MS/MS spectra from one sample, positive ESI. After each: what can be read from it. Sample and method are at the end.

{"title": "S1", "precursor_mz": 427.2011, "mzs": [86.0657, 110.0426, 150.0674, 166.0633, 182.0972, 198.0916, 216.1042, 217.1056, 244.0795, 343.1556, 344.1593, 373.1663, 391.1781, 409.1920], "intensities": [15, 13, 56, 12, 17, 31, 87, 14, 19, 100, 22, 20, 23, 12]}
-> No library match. No confident formula. Losses from the precursor: 2 H2O to 391.1781. Retention 124 s.

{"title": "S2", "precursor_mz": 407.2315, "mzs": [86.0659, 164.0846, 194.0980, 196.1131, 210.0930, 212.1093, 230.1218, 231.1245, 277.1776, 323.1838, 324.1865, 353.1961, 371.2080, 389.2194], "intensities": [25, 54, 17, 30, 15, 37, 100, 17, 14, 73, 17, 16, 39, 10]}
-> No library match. No confident formula. Losses from the precursor: H2O to 389.2194, 2 H2O to 371.2080. Retention 122 s.

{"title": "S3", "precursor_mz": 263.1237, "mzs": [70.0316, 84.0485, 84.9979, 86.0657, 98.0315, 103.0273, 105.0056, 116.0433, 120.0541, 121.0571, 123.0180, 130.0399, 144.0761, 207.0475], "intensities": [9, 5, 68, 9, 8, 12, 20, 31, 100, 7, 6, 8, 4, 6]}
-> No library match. No confident formula. Fragments with one fitting formula: 130.0399 C7H4N3+. Retention 133 s.

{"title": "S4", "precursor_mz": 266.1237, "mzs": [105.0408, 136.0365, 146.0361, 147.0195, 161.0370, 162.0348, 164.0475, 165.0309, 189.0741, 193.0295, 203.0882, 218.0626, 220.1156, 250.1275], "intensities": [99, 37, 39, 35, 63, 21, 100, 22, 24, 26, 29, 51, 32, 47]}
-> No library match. No confident formula. Retention 107 s.

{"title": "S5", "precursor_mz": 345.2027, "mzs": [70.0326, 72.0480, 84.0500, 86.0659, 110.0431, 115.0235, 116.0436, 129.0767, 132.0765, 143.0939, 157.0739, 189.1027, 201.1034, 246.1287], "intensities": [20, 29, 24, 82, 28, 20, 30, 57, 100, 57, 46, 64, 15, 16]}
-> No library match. No confident formula. Retention 136 s.

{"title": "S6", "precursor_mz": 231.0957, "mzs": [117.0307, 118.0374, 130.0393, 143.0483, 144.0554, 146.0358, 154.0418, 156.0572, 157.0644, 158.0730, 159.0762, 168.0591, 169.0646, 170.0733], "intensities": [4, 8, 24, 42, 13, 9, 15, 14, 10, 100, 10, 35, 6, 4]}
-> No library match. No confident formula. Retention 115 s.

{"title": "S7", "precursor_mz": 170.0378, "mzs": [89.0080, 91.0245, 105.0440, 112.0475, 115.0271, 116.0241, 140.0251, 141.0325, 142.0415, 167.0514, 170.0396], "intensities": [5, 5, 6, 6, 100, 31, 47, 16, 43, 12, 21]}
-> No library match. No confident formula. Losses from the precursor: CO to 142.0415. Fragments with one fitting formula: 105.0440 C6H5N2+. Retention 111 s.

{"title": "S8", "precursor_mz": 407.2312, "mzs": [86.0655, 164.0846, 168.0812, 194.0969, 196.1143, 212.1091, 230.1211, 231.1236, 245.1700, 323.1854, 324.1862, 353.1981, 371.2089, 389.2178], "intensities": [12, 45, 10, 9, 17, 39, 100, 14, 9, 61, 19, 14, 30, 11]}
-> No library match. No confident formula. Losses from the precursor: 2 H2O to 371.2089, 3 H2O to 353.1981. Retention 118 s.

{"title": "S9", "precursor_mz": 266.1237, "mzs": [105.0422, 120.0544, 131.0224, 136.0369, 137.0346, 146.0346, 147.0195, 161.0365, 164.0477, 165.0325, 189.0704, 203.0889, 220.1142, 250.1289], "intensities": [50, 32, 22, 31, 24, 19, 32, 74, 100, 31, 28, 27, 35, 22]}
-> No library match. No confident formula. Retention 101 s.

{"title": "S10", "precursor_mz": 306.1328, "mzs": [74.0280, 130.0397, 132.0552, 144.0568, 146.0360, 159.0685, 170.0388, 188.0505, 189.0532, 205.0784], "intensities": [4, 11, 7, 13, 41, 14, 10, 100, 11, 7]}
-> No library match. Tentative formulas, best first: C16H20NO5+ (score 0.27, explains 45%). Fragments with one fitting formula: 132.0552 C7H6N3+, 130.0397 C7H4N3+. Retention 101 s.

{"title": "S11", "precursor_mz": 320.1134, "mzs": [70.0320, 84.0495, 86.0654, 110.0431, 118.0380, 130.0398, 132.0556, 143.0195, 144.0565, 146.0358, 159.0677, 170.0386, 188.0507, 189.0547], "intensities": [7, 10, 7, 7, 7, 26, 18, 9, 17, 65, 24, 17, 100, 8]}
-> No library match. No confident formula. Fragments with one fitting formula: 132.0556 C7H6N3+, 130.0398 C7H4N3+. Retention 114 s.

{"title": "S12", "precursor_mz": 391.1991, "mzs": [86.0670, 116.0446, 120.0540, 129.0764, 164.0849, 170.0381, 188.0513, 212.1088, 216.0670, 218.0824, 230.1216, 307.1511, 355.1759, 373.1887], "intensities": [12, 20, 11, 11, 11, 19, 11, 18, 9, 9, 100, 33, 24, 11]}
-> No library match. No confident formula. Losses from the precursor: H2O to 373.1887, 2 H2O to 355.1759. Retention 106 s.

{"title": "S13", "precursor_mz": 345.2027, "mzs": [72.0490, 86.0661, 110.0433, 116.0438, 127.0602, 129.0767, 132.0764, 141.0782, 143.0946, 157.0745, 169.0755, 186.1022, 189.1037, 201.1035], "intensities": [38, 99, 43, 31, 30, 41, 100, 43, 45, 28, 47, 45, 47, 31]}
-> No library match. No confident formula. Retention 138 s.

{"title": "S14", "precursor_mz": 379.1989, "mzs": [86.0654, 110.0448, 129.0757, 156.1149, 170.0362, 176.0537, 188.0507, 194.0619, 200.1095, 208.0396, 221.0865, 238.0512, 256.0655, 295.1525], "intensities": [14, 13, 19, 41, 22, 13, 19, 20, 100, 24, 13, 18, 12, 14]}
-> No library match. No confident formula. Retention 111 s.

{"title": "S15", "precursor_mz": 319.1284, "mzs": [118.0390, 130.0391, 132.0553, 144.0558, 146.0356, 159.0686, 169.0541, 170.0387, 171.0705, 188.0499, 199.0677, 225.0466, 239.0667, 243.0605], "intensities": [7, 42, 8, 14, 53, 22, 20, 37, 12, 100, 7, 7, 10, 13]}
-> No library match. No confident formula. Fragments with one fitting formula: 132.0553 C7H6N3+, 130.0391 C7H4N3+. Retention 96 s.

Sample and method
Source given for the study: Several mushrooms species
Instrument: impact HD
Material: mushroom fruiting body tissue
Extract: methanol
Setting: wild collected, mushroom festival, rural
Data set: Mount Pisgah Mushrooms 2019 Samples
Keywords: Mushrooms, Mount Pisgah
